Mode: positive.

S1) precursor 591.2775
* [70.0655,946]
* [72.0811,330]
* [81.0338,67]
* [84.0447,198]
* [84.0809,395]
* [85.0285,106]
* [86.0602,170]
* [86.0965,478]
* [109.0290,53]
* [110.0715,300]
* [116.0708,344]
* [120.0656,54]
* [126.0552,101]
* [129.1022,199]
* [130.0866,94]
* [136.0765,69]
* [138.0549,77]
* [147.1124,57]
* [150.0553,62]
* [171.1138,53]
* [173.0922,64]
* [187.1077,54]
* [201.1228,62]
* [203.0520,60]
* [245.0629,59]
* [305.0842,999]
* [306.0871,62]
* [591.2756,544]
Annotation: By mass alone: 147.1124 C6H15N2O2+, 136.0765 C8H10NO+, 130.0866 C6H12NO2+, 126.0552 C6H8NO2+, 120.0656 C4H10NO3+, 116.0708 C5H10NO2+, 109.0290 C6H5O2+, 86.0965 C5H12N+, 86.0602 C4H8NO+, 85.0285 C4H5O2+, 84.0809 C5H10N+, 84.0447 C4H6NO+, 81.0338 C5H5O+, 72.0811 C4H10N+, 70.0655 C4H8N+. Possible markers: 86.0965 (leucine or isoleucine immonium), 84.0809 (lysine or pipecolate immonium), 84.0447 (glutamate or glutamine fragment). RT 103 s.

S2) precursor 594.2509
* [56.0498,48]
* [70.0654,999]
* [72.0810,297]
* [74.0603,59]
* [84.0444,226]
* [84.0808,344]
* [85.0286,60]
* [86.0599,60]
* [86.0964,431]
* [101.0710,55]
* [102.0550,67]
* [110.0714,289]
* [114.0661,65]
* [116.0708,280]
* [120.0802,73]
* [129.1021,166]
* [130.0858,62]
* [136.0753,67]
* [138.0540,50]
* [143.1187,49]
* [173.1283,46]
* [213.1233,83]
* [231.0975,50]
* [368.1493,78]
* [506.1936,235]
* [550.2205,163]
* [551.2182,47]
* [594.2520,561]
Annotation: By mass alone: 120.0802 C8H10N+, 116.0708 C5H10NO2+, 114.0661 C4H8N3O+, 102.0550 C4H8NO2+, 101.0710 C4H9N2O+, 86.0964 C5H12N+, 86.0599 C4H8NO+, 85.0286 C4H5O2+, 84.0808 C5H10N+, 84.0444 C4H6NO+, 74.0603 C3H8NO+, 72.0810 C4H10N+, 70.0654 C4H8N+. Possible markers: 86.0964 (leucine or isoleucine immonium), 84.0808 (lysine or pipecolate immonium), 84.0444 (glutamate or glutamine fragment). RT 109 s.

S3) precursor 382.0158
* [145.0066,999] = C4H5N2O2S+
* [170.9860,231] = C5H3N2O3S+
Annotation: [M+H]+ of C14H11N3O6S2, probably 5'-Carboxy meloxicam, CN1C(C(=O)Nc2ncc(C(=O)O)s2)=C(O)c2ccccc2S1(=O)=O. Class: Benzothiazines. RT 217 s.
Candidates for C14H11N3O6S2 [M+H]+, with the chance of each: 5'-Carboxy meloxicam, CN1C(C(=O)Nc2ncc(C(=O)O)s2)=C(O)c2ccccc2S1(=O)=O: 79% | other: 21%

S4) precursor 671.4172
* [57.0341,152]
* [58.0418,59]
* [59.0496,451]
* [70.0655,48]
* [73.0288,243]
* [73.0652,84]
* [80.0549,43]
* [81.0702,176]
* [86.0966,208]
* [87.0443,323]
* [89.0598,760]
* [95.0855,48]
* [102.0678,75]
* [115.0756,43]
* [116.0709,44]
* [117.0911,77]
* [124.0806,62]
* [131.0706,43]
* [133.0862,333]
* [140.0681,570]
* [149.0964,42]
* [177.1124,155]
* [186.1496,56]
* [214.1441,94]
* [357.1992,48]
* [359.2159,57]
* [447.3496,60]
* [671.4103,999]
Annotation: By mass alone: 149.0964 C10H13O+, 133.0862 C6H13O3+, 131.0706 C6H11O3+, 117.0911 C6H13O2+, 116.0709 C5H10NO2+, 115.0756 C6H11O2+, 95.0855 C7H11+, 89.0598 C4H9O2+, 87.0443 C4H7O2+, 86.0966 C5H12N+, 81.0702 C6H9+, 73.0652 C4H9O+, 73.0288 C3H5O2+, 70.0655 C4H8N+, 59.0496 C3H7O+, 57.0341 C3H5O+. Possible markers: 133.0862 (polyethylene glycol unit), 89.0598 (polyethylene glycol unit), 86.0966 (leucine or isoleucine immonium). RT 294 s.

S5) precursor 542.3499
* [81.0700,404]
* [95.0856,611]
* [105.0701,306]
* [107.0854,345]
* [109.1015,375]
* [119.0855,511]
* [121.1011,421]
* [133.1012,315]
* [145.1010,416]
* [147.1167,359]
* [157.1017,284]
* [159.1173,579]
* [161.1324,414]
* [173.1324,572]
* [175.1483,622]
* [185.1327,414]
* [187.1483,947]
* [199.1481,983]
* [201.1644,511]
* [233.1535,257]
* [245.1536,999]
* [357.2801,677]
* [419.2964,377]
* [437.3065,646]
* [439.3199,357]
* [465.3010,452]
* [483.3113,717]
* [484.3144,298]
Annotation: By mass alone: 173.1324 C13H17+, 161.1324 C12H17+, 159.1173 C12H15+, 157.1017 C12H13+, 147.1167 C11H15+, 145.1010 C11H13+, 133.1012 C10H13+, 119.0855 C9H11+, 109.1015 C8H13+, 107.0854 C8H11+, 105.0701 C8H9+, 95.0856 C7H11+, 81.0700 C6H9+. Formula candidates: C29H52NO6S+, score 0.47; C32H48NO6+, score 0.09. RT 274 s.

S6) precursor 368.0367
* [131.0273,999] = C4H7N2OS+
* [132.0313,43]
* [157.0067,328] = C5H5N2O2S+
* [368.0369,58] = C14H14N3O5S2+ (precursor)
Annotation: [M+H]+ of C14H13N3O5S2, probably 5'-hydroxymethyl-5'-desmethylmeloxicam, CN1C(C(=O)Nc2ncc(CO)s2)=C(O)c2ccccc2S1(=O)=O. RT 202 s.
Candidates for C14H13N3O5S2 [M+H]+, with the chance of each: 5'-hydroxymethyl-5'-desmethylmeloxicam, CN1C(C(=O)Nc2ncc(CO)s2)=C(O)c2ccccc2S1(=O)=O: 70% | Cc1cnc(N(O)C(=O)C2=C(O)c3ccccc3S(=O)(=O)N2C)s1: 4% | other: 26%

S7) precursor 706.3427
* [70.0654,948] = C4H8N+
* [72.0812,266] = C4H10N+
* [84.0445,266] = C4H6NO+
* [84.0809,382] = C5H10N+
* [85.0286,227] = C4H5O2+
* [86.0601,334] = C4H8NO+
* [86.0966,559] = C5H12N+
* [91.9268,99]
* [97.0286,113] = C5H5O2+
* [101.0719,72] = C4H9N2O+
* [110.0714,136] = C5H8N3+
* [116.0706,318] = C5H10NO2+
* [126.0548,252] = C6H8NO2+
* [129.1024,145] = C6H13N2O+
* [136.0758,237] = C8H10NO+
* [138.0552,243] = C7H8NO2+
* [177.0547,287] = C10H9O3+
* [181.0495,77]
* [199.0705,79]
* [213.1240,999]
* [214.1266,102]
* [222.1217,82] = C9H17N3NaO2+
* [235.1085,82]
* [255.1339,108]
* [327.1028,80]
* [367.1581,133]
* [466.2267,272]
* [706.3429,738] = C30H49N7NaO11+ (precursor)
Annotation: C30H49N7NaO11+; most likely C30H49N7O11 as [M+Na]+. No structure assigned. Another ion of the same compound would help confirm this. RT 108 s.

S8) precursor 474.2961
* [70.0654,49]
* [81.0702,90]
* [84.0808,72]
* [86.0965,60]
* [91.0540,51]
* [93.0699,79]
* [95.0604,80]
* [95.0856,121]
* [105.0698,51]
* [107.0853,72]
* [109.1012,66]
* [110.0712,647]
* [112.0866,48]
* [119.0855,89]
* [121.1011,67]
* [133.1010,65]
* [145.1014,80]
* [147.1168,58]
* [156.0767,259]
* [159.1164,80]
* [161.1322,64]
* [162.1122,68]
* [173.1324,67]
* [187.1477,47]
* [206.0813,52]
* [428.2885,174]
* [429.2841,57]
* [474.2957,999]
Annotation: Formula candidates: C26H40N3O5+, score 0.53. Top candidate: [M+H]+ of C26H39N3O5. Under C26H40N3O5+: peaks explained: 428.2885 C25H38N3O3+, 206.0813 C11H12NO3+, 187.1477 C14H19+, 173.1324 C13H17+, 162.1122 C7H16NO3+, 161.1322 C12H17+, 159.1164 C12H15+, 156.0767 C6H10N3O2+, 147.1168 C11H15+, 145.1014 C11H13+, 133.1010 C10H13+, 119.0855 C9H11+, 112.0866 C5H10N3+, 110.0712 C5H8N3+, 109.1012 C8H13+, 107.0853 C8H11+, 105.0698 C8H9+, 95.0856 C7H11+, 95.0604 C5H7N2+, 93.0699 C7H9+, 91.0540 C7H7+, 86.0965 C5H12N+, 84.0808 C5H10N+, 81.0702 C6H9+, 70.0654 C4H8N+. RT 206 s.

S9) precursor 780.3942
* [70.0654,450] = C4H8N+
* [72.0811,603] = C4H10N+
* [74.0604,300] = C3H8NO+
* [84.0445,51] = C4H6NO+
* [84.0809,50] = C5H10N+
* [86.0602,53] = C4H8NO+
* [86.0963,58] = C5H12N+
* [98.0602,108] = C5H8NO+
* [110.0713,999] = C5H8N3+
* [116.0704,101] = C5H10NO2+
* [126.0546,269] = C6H8NO2+
* [138.0547,145] = C7H8NO2+
* [138.0662,131] = C6H8N3O+
* [166.0618,97] = C7H8N3O2+
* [168.0657,111] = C8H10NO3+
* [173.1285,55] = C8H17N2O2+
* [209.0921,244] = C10H13N2O3+
* [213.1229,248] = C10H17N2O3+
* [225.0979,293]
* [227.1028,406]
* [235.1191,260] = C11H15N4O2+
* [243.1086,345]
* [280.1641,44]
* [298.1758,46]
* [326.1715,131]
* [340.1616,147]
* [437.2140,794]
* [438.2182,162]
Annotation: Ion formula probably C34H54N9O12+. RT 107 s.
Candidates for C34H53N9O12 [M+H]+, with the chance of each: CC(=O)NC(C(=O)NC(C(=O)NC(C(=O)N1CCCC1C(=O)N1CCCC1C(=O)NC(Cc1cnc[nH]1)C(=O)NC(CO)C(=O)O)C(C)C)C(C)O)C(C)O (in silico): 16% | other: 84%

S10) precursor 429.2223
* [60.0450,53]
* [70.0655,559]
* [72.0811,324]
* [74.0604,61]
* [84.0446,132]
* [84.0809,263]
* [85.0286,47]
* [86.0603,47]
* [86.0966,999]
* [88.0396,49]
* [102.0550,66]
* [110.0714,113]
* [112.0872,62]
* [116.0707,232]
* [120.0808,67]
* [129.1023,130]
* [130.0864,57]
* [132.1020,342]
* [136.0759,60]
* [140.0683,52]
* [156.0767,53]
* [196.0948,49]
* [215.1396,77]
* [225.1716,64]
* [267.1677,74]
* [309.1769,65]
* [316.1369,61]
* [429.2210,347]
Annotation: By mass alone: 156.0767 C6H10N3O2+, 136.0759 C8H10NO+, 130.0864 C6H12NO2+, 120.0808 C8H10N+, 116.0707 C5H10NO2+, 102.0550 C4H8NO2+, 86.0966 C5H12N+, 84.0809 C5H10N+, 84.0446 C4H6NO+, 74.0604 C3H8NO+, 72.0811 C4H10N+, 70.0655 C4H8N+, 60.0450 C2H6NO+. Possible markers: 86.0966 (leucine or isoleucine immonium), 84.0809 (lysine or pipecolate immonium), 70.0655 (proline immonium). Formula candidates: C20H33N2O8+, score 0.25. RT 105 s.

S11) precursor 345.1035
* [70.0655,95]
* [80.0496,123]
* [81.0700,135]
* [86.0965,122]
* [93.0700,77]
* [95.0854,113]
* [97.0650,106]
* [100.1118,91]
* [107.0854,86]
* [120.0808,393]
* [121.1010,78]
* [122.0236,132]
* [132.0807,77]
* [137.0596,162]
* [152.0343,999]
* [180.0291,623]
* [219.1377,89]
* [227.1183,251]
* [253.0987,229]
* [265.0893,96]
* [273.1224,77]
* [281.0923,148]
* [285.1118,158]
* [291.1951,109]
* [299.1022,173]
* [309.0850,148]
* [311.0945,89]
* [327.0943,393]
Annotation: Mass differences fit H2O to 327.0943. By mass alone: 132.0807 C9H10N+, 120.0808 C8H10N+, 107.0854 C8H11+, 100.1118 C6H14N+, 97.0650 C6H9O+, 95.0854 C7H11+, 93.0700 C7H9+, 86.0965 C5H12N+, 81.0700 C6H9+, 80.0496 C5H6N+, 70.0655 C4H8N+. Possible markers: 120.0808 (phenylalanine immonium). RT 178 s.

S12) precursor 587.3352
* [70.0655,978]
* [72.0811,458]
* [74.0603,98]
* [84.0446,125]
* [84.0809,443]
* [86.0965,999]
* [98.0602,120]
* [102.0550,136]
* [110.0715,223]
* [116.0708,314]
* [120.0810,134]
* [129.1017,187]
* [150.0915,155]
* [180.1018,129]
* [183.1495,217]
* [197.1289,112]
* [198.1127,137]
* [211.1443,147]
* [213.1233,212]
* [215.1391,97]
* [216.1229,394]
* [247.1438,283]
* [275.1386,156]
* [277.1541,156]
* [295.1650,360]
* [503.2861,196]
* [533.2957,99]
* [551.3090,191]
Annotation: By mass alone: 150.0915 C9H12NO+, 120.0810 C8H10N+, 116.0708 C5H10NO2+, 102.0550 C4H8NO2+, 98.0602 C5H8NO+, 86.0965 C5H12N+, 84.0809 C5H10N+, 84.0446 C4H6NO+, 74.0603 C3H8NO+, 72.0811 C4H10N+, 70.0655 C4H8N+. Possible markers: 86.0965 (leucine or isoleucine immonium), 84.0809 (lysine or pipecolate immonium), 70.0655 (proline immonium). RT 135 s.

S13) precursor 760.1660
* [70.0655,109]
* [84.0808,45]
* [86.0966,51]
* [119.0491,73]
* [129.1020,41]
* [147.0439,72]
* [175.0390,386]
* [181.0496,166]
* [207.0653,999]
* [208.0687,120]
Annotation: By mass alone: 86.0966 C5H12N+, 70.0655 C4H8N+. RT 124 s.

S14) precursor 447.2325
* [56.0501,96] = C3H6N+
* [60.0448,143] = C2H6NO+
* [70.0655,874] = C4H8N+
* [72.0811,890] = C4H10N+
* [74.0604,102] = C3H8NO+
* [84.0445,172] = C4H6NO+
* [84.0809,453] = C5H10N+
* [86.0602,78] = C4H8NO+
* [86.0965,999] = C5H12N+
* [88.0395,83] = C3H6NO2+
* [102.0550,151] = C4H8NO2+
* [110.0713,194]
* [116.0706,377] = C5H10NO2+
* [120.0807,126] = C8H10N+
* [129.1024,211] = C6H13N2O+
* [130.0502,106] = C5H8NO3+
* [130.0865,143] = C6H12NO2+
* [132.1021,125] = C6H14NO2+
* [136.0760,120] = C8H10NO+
* [138.0537,82]
* [173.1290,122] = C8H17N2O2+
* [189.0873,124] = C7H13N2O4+
* [200.1395,80]
* [201.1236,139] = C9H17N2O3+
* [217.0820,235] = C8H13N2O5+
* [231.1704,101] = C11H23N2O3+
* [253.1161,94]
* [350.1685,169]
Annotation: Ion formula probably C20H35N2O9+. Another ion of the same compound would help confirm this. RT 112 s.

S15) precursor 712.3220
* [70.0654,999] = C4H8N+
* [72.0812,325] = C4H10N+
* [74.0605,64] = C3H8NO+
* [84.0444,106] = C4H6NO+
* [84.0809,283] = C5H10N+
* [85.0286,72] = C4H5O2+
* [86.0602,73] = C4H8NO+
* [86.0966,439] = C5H12N+
* [110.0714,191] = C5H8N3+
* [116.0708,187] = C5H10NO2+
* [120.0803,60] = C8H10N+
* [126.0545,73] = C6H8NO2+
* [129.1021,88] = C6H13N2O+
* [136.0755,80] = C8H10NO+
* [138.0528,92] = C5H9NNaO2+
* [156.0782,60] = C9H11NNa+
* [187.1077,58] = C8H15N2O3+
* [215.1396,63]
* [356.1624,60]
* [365.2254,59]
* [453.2119,83]
* [473.2379,247]
* [474.2372,70]
* [550.2650,245]
* [551.2726,68]
* [592.2768,101]
* [593.2728,57]
* [712.3177,480] = C30H51N5NaO11S+ (precursor)
Annotation: C30H51N5NaO11S+; most likely C30H51N5O11S as [M+Na]+. No structure assigned. Another ion of the same compound would help confirm this. RT 123 s.

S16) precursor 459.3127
* [81.0700,644] = C6H9+
* [93.0698,372] = C7H9+
* [95.0856,999] = C7H11+
* [105.0700,432] = C8H9+
* [107.0855,655] = C8H11+
* [109.1012,586] = C8H13+
* [119.0856,628] = C9H11+
* [121.1011,693]
* [131.0854,328] = C10H11+
* [133.1012,502] = C10H13+
* [135.1167,516] = C10H15+
* [145.1012,641] = C11H13+
* [147.1170,512] = C11H15+
* [149.1328,511] = C11H17+
* [159.1168,612] = C12H15+
* [161.1328,559] = C12H17+
* [162.1125,291]
* [163.1481,365] = C12H19+
* [171.1170,411] = C13H15+
* [173.1328,605] = C13H17+
* [175.1484,411] = C13H19+
* [185.1324,398] = C14H17+
* [187.1481,701] = C14H19+
* [189.1640,322] = C14H21+
* [190.1673,283]
* [199.1482,434] = C15H19+
* [201.1636,432] = C15H21+
* [245.1540,304] = C16H21O2+
Annotation: C28H43O5+; most likely C28H42O5 as [M+H]+. No structure assigned. RT 248 s.

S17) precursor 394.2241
* [67.0545,685] = C5H7+
* [69.0702,263] = C5H9+
* [79.0544,320] = C6H7+
* [81.0700,999] = C6H9+
* [83.0856,288] = C6H11+
* [93.0698,434] = C7H9+
* [95.0855,796] = C7H11+
* [105.0699,228] = C8H9+
* [107.0491,698] = C7H7O+
* [107.0856,411] = C8H11+
* [109.1012,655] = C8H13+
* [119.0854,216] = C9H11+
* [121.1011,390]
* [123.1165,277] = C9H15+
* [133.1011,212] = C10H13+
* [135.1168,376] = C10H15+
* [139.0389,357] = C7H7O3+
* [147.1170,230] = C11H15+
* [149.1323,340] = C11H17+
* [161.1327,220] = C12H17+
* [165.0182,652] = C8H5O4+
* [173.1170,240] = C9H17O3+
* [183.0286,594] = C8H7O5+
* [277.2155,832]
* [279.2312,492]
* [289.0710,201]
* [301.0698,778]
* [359.1884,620] = C18H31O5S+ loss of H2O + NH3
Annotation: C18H36NO6S+; most likely C18H32O6S as [M+NH4]+. No structure assigned. RT 237 s.

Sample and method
Species: Mus musculus
Instrument: Q Exactive
Preparation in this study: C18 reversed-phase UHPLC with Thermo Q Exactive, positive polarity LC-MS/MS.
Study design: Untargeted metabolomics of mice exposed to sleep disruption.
Treatment: sleep disruption (group not specified)
Method: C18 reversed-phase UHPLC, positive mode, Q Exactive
Strain: C57BL/6N
Dataset: ONR MouseStudy
